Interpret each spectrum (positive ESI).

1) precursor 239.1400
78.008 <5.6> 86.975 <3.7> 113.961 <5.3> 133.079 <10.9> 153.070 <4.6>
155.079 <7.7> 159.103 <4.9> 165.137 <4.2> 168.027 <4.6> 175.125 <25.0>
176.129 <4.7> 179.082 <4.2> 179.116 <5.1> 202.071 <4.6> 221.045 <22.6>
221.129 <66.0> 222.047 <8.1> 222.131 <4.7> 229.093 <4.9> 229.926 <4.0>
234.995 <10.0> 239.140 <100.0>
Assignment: Ion formula probably C12H19N2O3+. Retention 3.6 min.

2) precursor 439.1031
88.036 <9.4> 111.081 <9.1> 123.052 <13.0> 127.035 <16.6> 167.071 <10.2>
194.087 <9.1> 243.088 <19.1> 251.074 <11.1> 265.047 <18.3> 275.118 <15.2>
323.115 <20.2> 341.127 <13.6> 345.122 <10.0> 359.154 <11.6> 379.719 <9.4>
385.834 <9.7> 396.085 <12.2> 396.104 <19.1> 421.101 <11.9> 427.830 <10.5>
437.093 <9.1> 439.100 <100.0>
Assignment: Ion formula probably C17H20N4O8P+. This ion alone may not settle the call. Retention 3.6 min.

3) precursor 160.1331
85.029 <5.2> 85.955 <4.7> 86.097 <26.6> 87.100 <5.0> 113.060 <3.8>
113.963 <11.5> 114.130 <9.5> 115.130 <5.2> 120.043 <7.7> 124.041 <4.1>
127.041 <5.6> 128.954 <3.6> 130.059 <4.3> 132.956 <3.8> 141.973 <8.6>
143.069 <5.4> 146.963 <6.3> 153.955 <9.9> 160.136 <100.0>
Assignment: Small ions: 86.097 C5H12N+. Formula: undetermined. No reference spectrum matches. Retention 3.5 min.

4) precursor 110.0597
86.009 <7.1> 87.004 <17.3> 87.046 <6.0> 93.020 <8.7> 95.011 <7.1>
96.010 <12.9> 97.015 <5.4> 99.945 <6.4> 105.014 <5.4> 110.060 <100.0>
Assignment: Ion formula probably C6H8NO+. A better scan would help confirm this. Retention 3.3 min.

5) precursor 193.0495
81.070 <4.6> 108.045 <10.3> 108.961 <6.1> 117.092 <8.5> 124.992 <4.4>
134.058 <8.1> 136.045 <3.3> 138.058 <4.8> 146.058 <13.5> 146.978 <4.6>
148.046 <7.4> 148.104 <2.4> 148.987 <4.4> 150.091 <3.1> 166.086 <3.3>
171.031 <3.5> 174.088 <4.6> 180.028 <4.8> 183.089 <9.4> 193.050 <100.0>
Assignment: Ion formula probably C10H9O4+. A better scan would help confirm this. Retention 3.7 min.

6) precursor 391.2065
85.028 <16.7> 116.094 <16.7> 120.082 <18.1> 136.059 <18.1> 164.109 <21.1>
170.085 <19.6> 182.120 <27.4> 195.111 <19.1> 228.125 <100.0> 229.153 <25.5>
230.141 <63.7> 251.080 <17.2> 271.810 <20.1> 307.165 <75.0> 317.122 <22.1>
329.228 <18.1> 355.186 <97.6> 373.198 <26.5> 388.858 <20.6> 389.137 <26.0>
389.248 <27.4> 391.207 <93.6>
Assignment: Ion C17H31N2O8+, likely [M+H]+ of C17H30N2O8; structure open. A better scan would help confirm this. Retention 3.3 min.
Peak assignments: 391.207 precursor; 373.198 C17H29N2O7+; 355.186 C17H27N2O6+; 317.122 C14H21O8+; 307.165 C16H23N2O4+; 230.141 C14H18N2O+•; 228.125 C11H18NO4+; 170.085 C11H10N2+•; 120.082 C8H10N+; 85.028 C4H5O2+

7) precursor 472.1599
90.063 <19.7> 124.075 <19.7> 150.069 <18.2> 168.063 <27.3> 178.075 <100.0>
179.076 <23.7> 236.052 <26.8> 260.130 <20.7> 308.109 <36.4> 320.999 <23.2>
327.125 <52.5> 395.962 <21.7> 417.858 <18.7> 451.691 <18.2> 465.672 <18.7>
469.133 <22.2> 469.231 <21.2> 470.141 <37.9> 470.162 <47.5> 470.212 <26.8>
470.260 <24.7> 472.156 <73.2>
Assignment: Ion formula probably C20H22N7O7+. A better scan would help confirm this. Retention 3.3 min.

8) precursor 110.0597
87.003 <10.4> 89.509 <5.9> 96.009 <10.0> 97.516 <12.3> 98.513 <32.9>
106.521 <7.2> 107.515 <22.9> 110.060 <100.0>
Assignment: Ion formula probably C6H8NO+. Retention 3.4 min.

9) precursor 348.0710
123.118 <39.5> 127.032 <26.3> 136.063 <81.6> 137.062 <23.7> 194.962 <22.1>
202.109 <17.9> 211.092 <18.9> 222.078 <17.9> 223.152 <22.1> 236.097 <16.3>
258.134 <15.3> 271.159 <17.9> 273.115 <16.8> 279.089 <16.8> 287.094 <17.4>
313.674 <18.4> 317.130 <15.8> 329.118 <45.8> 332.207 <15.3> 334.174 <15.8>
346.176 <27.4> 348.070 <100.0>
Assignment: Ion formula probably C10H15N5O7P+. Retention 3.5 min.

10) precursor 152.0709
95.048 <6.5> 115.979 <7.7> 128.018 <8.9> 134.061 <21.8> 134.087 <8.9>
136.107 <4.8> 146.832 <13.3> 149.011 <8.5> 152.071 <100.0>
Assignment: The ion is C8H10NO2+. Retention 3.8 min.

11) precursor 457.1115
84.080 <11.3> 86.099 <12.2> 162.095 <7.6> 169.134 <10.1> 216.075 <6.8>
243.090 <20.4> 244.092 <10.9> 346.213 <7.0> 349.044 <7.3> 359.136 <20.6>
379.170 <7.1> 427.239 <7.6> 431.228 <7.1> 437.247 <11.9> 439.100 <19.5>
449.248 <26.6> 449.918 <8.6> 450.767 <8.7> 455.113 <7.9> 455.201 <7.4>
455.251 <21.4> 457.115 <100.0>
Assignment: Ion formula probably C17H22N4O9P+. Retention 3.6 min.

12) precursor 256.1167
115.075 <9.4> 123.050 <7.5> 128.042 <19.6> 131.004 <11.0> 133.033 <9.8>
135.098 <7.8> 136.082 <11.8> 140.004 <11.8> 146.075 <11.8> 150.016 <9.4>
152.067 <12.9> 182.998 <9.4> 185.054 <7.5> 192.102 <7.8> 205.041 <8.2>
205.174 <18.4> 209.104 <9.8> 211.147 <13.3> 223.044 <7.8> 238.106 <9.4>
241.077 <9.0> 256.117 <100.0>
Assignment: Ion formula probably C10H19NNaO5+. This ion alone may not settle the call. Retention 3.4 min.

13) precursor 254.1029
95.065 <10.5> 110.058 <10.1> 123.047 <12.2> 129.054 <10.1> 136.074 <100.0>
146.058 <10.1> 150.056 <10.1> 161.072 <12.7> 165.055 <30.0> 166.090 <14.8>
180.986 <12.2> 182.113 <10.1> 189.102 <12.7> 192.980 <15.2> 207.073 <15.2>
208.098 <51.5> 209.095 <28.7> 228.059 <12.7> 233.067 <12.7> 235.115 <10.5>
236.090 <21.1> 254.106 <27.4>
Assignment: The ion is C12H16NO5+. Retention 3.3 min.

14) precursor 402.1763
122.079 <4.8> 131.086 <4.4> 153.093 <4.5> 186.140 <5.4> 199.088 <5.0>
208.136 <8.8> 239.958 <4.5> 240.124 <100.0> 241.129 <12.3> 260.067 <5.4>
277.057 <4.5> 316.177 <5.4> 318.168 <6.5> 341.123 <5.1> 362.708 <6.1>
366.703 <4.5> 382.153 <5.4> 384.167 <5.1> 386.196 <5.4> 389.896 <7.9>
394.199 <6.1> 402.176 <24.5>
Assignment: Ion formula probably C18H28NO9+. A better scan would help confirm this. Retention 3.4 min.
Peak assignments: 402.176 precursor; 384.167 C18H26NO8+; 341.123 C16H21O8+; 316.177 C15H26NO6+; 277.057 C10H13O9+; 240.124 C12H18NO4+; 131.086 C10H11+

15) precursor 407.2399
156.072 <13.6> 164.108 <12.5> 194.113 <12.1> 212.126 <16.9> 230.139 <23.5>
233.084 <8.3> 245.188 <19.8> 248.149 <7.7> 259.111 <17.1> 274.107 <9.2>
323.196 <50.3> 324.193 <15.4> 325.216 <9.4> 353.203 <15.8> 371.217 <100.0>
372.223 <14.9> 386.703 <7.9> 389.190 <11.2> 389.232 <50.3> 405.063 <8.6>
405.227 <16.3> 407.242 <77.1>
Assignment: Ion formula probably C18H35N2O8+. Retention 3.7 min.
Peak assignments: 407.242 precursor; 371.217 C18H31N2O6+; 323.196 C17H27N2O4+; 248.149 C11H22NO5+; 230.139 C11H20NO4+; 164.108 C10H14NO+

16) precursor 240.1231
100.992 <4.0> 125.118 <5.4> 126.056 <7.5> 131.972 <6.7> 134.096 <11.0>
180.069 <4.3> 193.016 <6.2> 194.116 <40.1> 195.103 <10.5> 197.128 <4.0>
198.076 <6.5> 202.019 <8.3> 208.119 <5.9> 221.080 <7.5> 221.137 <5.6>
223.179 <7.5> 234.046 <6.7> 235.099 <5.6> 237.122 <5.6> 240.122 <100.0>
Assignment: Neutral losses: C3H6 to 198.076. Small ions: 134.096 C9H12N+, 126.056 C6H8NO2+. Formula: undetermined. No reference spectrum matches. Retention 3.7 min.

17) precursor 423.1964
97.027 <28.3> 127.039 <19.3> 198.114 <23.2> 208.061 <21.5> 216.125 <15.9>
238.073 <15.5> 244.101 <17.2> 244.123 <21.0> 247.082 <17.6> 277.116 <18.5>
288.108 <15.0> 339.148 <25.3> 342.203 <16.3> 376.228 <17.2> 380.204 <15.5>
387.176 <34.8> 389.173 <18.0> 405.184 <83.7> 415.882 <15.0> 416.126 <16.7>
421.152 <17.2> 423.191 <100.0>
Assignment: Neutral losses: 2 H2O to 387.176. Formula: undetermined. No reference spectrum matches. Retention 3.2 min.

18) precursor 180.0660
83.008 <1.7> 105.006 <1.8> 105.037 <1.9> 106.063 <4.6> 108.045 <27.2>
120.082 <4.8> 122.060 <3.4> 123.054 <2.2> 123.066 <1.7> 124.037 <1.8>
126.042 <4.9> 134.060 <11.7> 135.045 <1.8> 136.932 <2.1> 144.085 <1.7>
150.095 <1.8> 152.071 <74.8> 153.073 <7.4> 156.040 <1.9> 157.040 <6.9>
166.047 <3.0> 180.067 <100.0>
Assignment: Ion C9H10NO3+, likely [M+H]+ of C9H9NO3; structure open. A better scan would help confirm this. Retention 3.2 min.
Peak assignments: 180.067 precursor; 152.071 C8H10NO2+; 134.060 C8H8NO+; 122.060 C7H8NO+; 108.045 C6H6NO+

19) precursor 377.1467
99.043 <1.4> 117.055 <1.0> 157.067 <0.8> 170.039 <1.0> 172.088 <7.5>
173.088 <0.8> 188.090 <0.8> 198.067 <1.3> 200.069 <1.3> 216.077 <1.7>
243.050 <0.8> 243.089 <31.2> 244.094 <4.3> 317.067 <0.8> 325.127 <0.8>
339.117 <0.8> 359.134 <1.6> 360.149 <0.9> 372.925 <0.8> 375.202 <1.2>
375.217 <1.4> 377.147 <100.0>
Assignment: Tentatively Riboflavin, Cc1cc2nc3c(=O)[nH]c(=O)nc-3n(CC(O)C(O)C(O)CO)c2cc1C (C17H20N4O6, [M+H]+). Likely class: Pteridines and derivatives. Retention 3.8 min.
Peak assignments: 377.147 precursor; 359.134 C17H19N4O5+; 216.077 C11H10N3O2+; 198.067 C11H8N3O+; 172.088 C12H12O+•
Chance of each structure for C17H20N4O6 [M+H]+: Riboflavin, Cc1cc2nc3c(=O)[nH]c(=O)nc-3n(CC(O)C(O)C(O)CO)c2cc1C (54%); none of these (46%)

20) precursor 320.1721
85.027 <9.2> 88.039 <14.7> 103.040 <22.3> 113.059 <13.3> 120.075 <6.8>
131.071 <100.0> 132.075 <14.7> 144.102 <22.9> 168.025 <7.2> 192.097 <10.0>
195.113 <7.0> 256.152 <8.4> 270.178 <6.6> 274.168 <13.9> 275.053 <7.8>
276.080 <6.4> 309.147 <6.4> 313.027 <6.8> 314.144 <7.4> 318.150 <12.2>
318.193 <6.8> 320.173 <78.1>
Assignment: Ion formula probably C14H26NO7+. A better scan would help confirm this. Retention 3.7 min.
Peak assignments: 320.173 precursor; 144.102 C7H14NO2+; 131.071 C6H11O3+; 113.059 C6H9O2+; 103.040 C4H7O3+; 88.039 C3H6NO2+

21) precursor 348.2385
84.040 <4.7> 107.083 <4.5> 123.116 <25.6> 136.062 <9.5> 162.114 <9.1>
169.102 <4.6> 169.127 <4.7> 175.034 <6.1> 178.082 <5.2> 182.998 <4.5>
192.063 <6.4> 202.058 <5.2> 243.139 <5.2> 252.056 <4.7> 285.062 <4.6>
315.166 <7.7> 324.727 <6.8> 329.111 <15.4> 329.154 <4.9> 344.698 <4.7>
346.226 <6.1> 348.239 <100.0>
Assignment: Small ions: 162.114 C7H16NO3+, 123.116 C9H15+. Formula: undetermined. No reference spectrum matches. Retention 3.5 min.

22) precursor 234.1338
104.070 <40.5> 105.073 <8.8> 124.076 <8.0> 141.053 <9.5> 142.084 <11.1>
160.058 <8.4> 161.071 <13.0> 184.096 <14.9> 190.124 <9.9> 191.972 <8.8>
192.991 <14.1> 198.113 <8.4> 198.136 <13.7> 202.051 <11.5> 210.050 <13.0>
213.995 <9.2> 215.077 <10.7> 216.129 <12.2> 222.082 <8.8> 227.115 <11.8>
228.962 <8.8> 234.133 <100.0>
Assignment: Ion formula probably C10H20NO5+. A better scan would help confirm this. Retention 3.4 min.

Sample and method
Source: Mus musculus
Instrument: maXis
Treatment: poly I:C, Streptococcus
Material: liver
Study: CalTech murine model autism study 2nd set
